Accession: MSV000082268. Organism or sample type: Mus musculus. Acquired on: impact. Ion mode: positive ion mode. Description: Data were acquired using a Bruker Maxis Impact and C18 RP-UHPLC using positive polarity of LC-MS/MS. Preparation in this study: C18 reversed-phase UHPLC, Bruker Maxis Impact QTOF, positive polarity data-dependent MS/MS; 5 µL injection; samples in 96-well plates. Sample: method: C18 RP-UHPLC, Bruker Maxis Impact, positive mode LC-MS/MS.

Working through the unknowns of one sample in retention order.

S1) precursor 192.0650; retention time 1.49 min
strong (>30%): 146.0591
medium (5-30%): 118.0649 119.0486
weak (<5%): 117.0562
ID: Mass differences fit CH2O2 to 146.0591, C2H2O3 to 118.0649. Tentatively 5-hydroxyindole-3-acetic acid, O=C(O)Cc1c[nH]c2ccc(O)cc12 (C10H9NO3, [M+H]+).
Possible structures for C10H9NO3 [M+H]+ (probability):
- 5-hydroxyindole-3-acetic acid, O=C(O)Cc1c[nH]c2ccc(O)cc12, p=0.64
- other, p=0.36

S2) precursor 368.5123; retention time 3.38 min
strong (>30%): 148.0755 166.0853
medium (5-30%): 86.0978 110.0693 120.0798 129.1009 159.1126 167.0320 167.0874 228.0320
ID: By mass alone: 159.1126 C7H15N2O2+, 120.0798 C8H10N+.

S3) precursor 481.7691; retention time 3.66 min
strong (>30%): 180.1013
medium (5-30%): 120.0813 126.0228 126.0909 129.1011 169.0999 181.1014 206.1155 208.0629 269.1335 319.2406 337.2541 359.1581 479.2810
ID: By mass alone: 169.0999 C13H13+, 120.0813 C8H10N+.
